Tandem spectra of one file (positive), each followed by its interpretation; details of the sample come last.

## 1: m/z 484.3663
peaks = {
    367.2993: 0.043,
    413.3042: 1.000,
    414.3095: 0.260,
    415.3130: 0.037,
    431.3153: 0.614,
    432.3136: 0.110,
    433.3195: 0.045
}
Likely CC(CCCC(CO)C(=O)O)C1CCC2C3C(O)CC4CC(O)CCC4(C)C3CC(O)C12C or a close isomer (C27H46O6, [M+NH4]+). Class: Steroids and steroid derivatives. RT 1075 s.
Peak formulas, by exact mass: m/z 432.3136 C26H42NO4+ (CH8O2 lost); m/z 431.3153 C27H43O4+ (2 H2O + NH3 lost); m/z 413.3042 C27H41O3+ (H9NO3 lost); m/z 367.2993 C26H39O+ (CH11NO5 lost)
Chance of each structure for C27H46O6 [M+NH4]+: CC(CCC(O)C(C)C(=O)O)C1CCC2C3C(O)CC4CC(O)CCC4(C)C3CC(O)C12C, p=0.29; CC(CCCC(C)(O)C(=O)O)C1CCC2C3C(O)CC4CC(O)CCC4(C)C3CC(O)C12C, p=0.09; CC(CC(O)CC(C)C1CCC2C3C(O)CC4CC(O)CCC4(C)C3CC(O)C12C)C(=O)O, p=0.08; CC(CCCC(C)C1CCC2C3C(O)C(O)C4CC(O)CCC4(C)C3CC(O)C12C)C(=O)O, p=0.07; CC(CCCC(CO)C(=O)O)C1CCC2C3C(O)CC4CC(O)CCC4(C)C3CC(O)C12C, p=0.05; something else, p=0.42

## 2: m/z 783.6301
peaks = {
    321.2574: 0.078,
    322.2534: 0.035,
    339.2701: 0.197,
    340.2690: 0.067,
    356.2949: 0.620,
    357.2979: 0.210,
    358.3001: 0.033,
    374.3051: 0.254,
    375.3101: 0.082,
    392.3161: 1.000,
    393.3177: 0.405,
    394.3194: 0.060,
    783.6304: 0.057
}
Best ion formula, uncertain: C48H83N2O6+. RT 1060 s.
Peak formulas, by exact mass: m/z 783.6304 precursor; m/z 392.3161 C24H42NO3+; m/z 374.3051 C24H40NO2+; m/z 356.2949 C24H38NO+; m/z 339.2701 C24H35O+

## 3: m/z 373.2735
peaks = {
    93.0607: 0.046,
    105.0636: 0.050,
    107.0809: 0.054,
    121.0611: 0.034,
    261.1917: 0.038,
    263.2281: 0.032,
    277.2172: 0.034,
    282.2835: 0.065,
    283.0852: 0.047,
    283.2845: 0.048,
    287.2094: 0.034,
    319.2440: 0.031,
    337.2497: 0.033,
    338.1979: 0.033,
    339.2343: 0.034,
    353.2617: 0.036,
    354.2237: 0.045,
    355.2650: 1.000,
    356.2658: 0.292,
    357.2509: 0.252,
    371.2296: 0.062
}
Ion C24H37O3+, likely [M+H]+ of C24H36O3; structure open. Class: Steroids and steroid derivatives. RT 1175 s.
Peak formulas, by exact mass: m/z 355.2650 C24H35O2+ (H2O lost)

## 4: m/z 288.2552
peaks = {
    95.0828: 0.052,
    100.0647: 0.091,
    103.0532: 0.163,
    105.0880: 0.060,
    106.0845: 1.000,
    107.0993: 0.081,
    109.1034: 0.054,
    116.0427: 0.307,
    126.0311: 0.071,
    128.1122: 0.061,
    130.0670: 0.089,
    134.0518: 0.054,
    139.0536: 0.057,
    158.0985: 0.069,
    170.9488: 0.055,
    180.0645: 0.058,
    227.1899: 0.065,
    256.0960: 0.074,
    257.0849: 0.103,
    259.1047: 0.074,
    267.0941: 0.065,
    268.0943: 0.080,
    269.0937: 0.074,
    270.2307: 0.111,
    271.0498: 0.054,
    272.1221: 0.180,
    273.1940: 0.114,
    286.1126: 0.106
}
[M+H]+ of C16H33NO3; a weak lead is Lauryl diethanolamide, CCCCCCCCCCCC(=O)N(CCO)CCO or something close to it. Class: Fatty Acyls. This scan alone may not settle the call. RT 1183 s.
Peak formulas, by exact mass: m/z 106.0845 C4H12NO2+ (C12H22O lost); m/z 103.0532 C8H7+ (C8H27NO3 lost)
Chance of each structure for C16H33NO3 [M+H]+: Lauryl diethanolamide, CCCCCCCCCCCC(=O)N(CCO)CCO, p=0.31; N-(1,3-dihydroxybutan-2-yl)dodecanamide, CCCCCCCCCCCC(=O)NC(CO)C(C)O, p=0.03; something else, p=0.66

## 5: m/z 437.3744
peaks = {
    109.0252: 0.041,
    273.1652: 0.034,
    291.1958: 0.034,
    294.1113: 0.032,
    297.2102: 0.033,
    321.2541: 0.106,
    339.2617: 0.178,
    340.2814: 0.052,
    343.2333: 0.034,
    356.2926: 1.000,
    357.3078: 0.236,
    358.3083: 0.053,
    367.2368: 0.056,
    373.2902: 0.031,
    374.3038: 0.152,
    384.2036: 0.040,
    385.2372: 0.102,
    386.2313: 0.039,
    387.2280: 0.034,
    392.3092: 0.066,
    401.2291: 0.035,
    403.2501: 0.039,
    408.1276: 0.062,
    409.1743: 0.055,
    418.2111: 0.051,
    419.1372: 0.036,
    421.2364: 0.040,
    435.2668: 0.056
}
Best ion formula, uncertain: C26H49N2O3+. RT 1063 s.
Peak formulas, by exact mass: m/z 374.3038 C24H40NO2+ (C2H9NO lost); m/z 357.3078 C20H41N2O3+ (C6H8 lost); m/z 356.2926 C24H38NO+ (C2H11NO2 lost); m/z 340.2814 C20H38NO3+ (C6H11N lost); m/z 339.2617 C19H35N2O3+ (C7H14 lost); m/z 321.2541 C19H33N2O2+ (C7H16O lost)

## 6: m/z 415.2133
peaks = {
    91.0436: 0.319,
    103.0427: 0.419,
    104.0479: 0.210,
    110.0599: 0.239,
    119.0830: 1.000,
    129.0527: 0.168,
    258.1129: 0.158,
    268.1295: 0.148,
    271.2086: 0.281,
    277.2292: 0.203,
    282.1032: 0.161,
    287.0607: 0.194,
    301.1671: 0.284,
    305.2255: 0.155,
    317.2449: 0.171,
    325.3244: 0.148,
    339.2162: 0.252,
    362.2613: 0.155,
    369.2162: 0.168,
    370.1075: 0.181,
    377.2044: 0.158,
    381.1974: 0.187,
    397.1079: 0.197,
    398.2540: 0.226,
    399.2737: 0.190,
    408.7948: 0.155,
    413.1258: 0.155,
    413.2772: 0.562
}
The ion is C24H31O6+. This scan alone may not settle the call. Some main peaks are unassigned, so the spectrum may be mixed. RT 1165 s.

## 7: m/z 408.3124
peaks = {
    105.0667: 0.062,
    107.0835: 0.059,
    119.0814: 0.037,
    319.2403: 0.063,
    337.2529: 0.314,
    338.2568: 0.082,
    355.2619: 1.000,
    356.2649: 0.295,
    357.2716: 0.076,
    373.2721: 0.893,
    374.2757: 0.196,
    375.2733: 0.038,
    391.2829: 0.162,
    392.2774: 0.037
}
Ion C24H42NO4+, likely [M+NH4]+ of C24H38O4; structure open. Class: Steroids and steroid derivatives. RT 1100 s.
Peak formulas, by exact mass: m/z 391.2829 C24H39O4+ (NH3 lost); m/z 373.2721 C24H37O3+ (H2O + NH3 lost); m/z 355.2619 C24H35O2+ (2 H2O + NH3 lost); m/z 337.2529 C24H33O+ (H9NO3 lost); m/z 319.2403 C24H31+ (H11NO4 lost)
Chance of each structure for C24H38O4 [M+NH4]+: 3a,7k-chenodeoxy-cholic-acid, CC(CCC(=O)O)C1CCC2C3C(=O)CC4CC(O)CCC4(C)C3CCC12C, p=0.30; 12alpha-hydroxy-3-oxo-5beta-cholan-24-oate, CC(CCC(=O)O)C1CCC2C3CCC4CC(=O)CCC4(C)C3CC(O)C12C, p=0.17; CC(CCC(=O)O)C1CCC2C3CC(=O)C4CC(O)CCC4(C)C3CCC12C, p=0.05; something else, p=0.48

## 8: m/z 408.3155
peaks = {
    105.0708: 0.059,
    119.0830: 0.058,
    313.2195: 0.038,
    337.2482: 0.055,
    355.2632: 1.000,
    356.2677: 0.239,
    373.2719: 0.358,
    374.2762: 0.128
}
Ion C24H42NO4+, likely [M+NH4]+ of C24H38O4; structure open. Class: Steroids and steroid derivatives. RT 1173 s.
Peak formulas, by exact mass: m/z 373.2719 C24H37O3+ (H2O + NH3 lost); m/z 355.2632 C24H35O2+ (2 H2O + NH3 lost); m/z 105.0708 C8H9+
Chance of each structure for C24H38O4 [M+NH4]+: 3a,7k-chenodeoxy-cholic-acid, CC(CCC(=O)O)C1CCC2C3C(=O)CC4CC(O)CCC4(C)C3CCC12C, p=0.30; 12alpha-hydroxy-3-oxo-5beta-cholan-24-oate, CC(CCC(=O)O)C1CCC2C3CCC4CC(=O)CCC4(C)C3CC(O)C12C, p=0.17; CC(CCC(=O)O)C1CCC2C3CC(=O)C4CC(O)CCC4(C)C3CCC12C, p=0.05; something else, p=0.48

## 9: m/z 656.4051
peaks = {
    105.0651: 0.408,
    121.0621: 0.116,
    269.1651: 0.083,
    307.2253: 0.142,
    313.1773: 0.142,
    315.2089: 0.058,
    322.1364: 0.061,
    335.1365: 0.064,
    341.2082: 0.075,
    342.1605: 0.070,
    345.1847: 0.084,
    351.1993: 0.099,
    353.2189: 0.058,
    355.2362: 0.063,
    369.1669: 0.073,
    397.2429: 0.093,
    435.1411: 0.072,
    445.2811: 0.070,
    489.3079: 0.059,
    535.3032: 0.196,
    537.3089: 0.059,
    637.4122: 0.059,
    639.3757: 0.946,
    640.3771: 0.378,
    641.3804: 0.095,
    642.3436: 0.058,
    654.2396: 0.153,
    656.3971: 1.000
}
Precursor loses NH3 to 639.3757. Candidate ion formulas, none certain: C40H54N3O5+ 0.12; C41H52F2N3O2+ 0.09. RT 1180 s.

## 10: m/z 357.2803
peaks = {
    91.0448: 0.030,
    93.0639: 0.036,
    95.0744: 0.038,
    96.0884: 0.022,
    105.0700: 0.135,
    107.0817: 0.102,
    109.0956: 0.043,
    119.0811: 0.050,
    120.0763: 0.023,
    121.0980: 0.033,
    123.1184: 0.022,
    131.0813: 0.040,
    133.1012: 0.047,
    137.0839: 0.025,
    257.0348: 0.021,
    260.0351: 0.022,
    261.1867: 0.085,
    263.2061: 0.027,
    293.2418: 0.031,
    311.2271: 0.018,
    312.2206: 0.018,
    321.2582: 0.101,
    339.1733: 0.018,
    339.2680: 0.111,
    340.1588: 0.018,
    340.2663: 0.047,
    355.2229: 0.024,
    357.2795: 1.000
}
Best ion formula, uncertain: C24H37O2+. RT 1090 s.

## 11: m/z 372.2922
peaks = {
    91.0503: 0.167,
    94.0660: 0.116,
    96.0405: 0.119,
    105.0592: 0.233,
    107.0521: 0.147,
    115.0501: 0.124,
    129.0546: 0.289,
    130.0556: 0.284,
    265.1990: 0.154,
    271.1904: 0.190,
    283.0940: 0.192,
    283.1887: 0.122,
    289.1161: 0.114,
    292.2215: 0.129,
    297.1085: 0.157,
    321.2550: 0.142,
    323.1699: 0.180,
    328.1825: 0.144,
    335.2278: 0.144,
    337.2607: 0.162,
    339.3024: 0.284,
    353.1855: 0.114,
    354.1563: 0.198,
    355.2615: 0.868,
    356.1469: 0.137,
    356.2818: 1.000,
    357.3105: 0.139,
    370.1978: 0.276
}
Best ion formula, uncertain: C24H38NO2+. This scan alone may not settle the call. RT 1067 s.

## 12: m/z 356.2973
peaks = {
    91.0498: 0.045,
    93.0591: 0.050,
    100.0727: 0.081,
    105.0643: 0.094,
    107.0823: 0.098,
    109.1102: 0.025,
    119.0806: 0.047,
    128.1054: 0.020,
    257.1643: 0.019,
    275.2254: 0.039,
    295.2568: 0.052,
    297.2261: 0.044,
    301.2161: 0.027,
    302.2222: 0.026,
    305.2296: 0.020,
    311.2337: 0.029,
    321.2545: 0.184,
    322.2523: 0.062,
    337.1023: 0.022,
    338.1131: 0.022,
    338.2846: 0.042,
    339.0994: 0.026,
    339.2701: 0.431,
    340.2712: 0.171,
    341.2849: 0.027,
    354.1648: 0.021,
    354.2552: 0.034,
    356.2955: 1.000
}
Best ion formula, uncertain: C24H38NO+. RT 1059 s.
Peak formulas, by exact mass: m/z 356.2955 precursor; m/z 339.2701 C24H35O+ (NH3 lost); m/z 338.2846 C24H36N+ (H2O lost); m/z 322.2523 C23H32N+ (CH6O lost); m/z 321.2545 C24H33+ (H2O + NH3 lost); m/z 311.2337 C22H31O+ (C2H7N lost); m/z 128.1054 C7H14NO+

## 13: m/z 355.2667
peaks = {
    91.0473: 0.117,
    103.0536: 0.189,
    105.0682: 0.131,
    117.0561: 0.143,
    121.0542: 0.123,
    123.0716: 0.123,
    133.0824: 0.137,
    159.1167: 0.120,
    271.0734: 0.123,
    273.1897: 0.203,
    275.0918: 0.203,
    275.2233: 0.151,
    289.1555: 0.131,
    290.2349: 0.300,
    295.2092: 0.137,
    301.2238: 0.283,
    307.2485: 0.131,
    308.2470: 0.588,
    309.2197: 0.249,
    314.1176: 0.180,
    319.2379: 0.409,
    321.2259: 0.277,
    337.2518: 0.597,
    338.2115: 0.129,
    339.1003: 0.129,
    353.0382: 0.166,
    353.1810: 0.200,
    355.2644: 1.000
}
The ion is C24H35O2+. Possibly formed in the source. Some main peaks are unassigned, so the spectrum may be mixed. RT 1101 s.

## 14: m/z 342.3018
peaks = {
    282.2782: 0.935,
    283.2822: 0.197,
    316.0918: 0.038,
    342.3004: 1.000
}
Ion C20H40NO3+, likely [M+H]+ of C20H39NO3; structure open. This scan alone may not settle the call. RT 1091 s.
Peak formulas, by exact mass: m/z 342.3004 precursor; m/z 282.2782 C18H36NO+ (C2H4O2 lost)

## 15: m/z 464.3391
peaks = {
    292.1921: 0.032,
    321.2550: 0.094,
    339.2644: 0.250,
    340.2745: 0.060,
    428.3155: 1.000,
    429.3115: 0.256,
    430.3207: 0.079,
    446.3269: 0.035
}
Likely CC(CCC(=O)NCCC(=O)O)C1CCC2C3CCC4CC(O)CCC4(C)C3CC(O)C12C or a close isomer (C27H45NO5, [M+H]+). Class: Steroids and steroid derivatives. RT 1097 s.
Peak formulas, by exact mass: m/z 428.3155 C27H42NO3+ (2 H2O lost); m/z 321.2550 C24H33+ (C3H13NO5 lost)

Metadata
Listed for the study as a whole: Salinispora, Pseudomonas stutzeri, Pseudomonas plecoglossicida, Bacillus velezensis
Instrument: micrOTOF-Q II
Preparation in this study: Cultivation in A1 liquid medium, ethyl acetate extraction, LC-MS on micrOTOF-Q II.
Study design: Marine bacterial isolates were grown in A1 liquid medium and extracted with ethyl acetate for molecular networking. The runs cover different isolates plus a medium control.
Extract: ethyl acetate
Medium: A1 liquid medium
Material: culture extract
Dataset: Dataset Creation from GNPS Molcular Networking - LOTE03
